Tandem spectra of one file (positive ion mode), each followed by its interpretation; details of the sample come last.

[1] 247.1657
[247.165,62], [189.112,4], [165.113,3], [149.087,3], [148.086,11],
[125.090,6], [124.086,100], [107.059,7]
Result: Ion formula probably C12H19N6+. Confidence 0.74. It comes off at 1317 s.
Peaks: 124.086 = C6H10N3+; 148.086 = C8H10N3+; 247.165 = precursor

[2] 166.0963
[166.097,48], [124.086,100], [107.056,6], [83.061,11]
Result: Ion C8H12N3O+, likely [M+H]+ of C8H11N3O; structure open. A better scan would help confirm this. Confidence 0.84. It comes off at 1278 s.
Peaks: 83.061 = C4H7N2+; 124.086 = C6H10N3+; 166.097 = precursor

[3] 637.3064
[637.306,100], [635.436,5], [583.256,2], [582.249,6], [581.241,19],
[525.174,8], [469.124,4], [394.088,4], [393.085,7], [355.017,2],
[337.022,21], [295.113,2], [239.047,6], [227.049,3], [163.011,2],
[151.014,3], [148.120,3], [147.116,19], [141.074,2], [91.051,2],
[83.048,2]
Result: Ion formula probably C33H51O8P2+. Confidence 0.70. It comes off at 1096 s.
Peaks: 83.048 = C5H7O+; 147.116 = C11H15+; 151.014 = C4H8O4P+; 295.113 = C22H15O+; 355.017 = C14H13O7P2+; 393.085 = C15H23O8P2+; 581.241 = C29H43O8P2+; 583.256 = C29H45O8P2+; 637.306 = precursor

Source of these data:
Source: Penicillium sp.
Medium: potato dextrose agar
Treatment: EGCG bioconversion by fungus
Project: 15 fungal isolates bioconversion EGCG
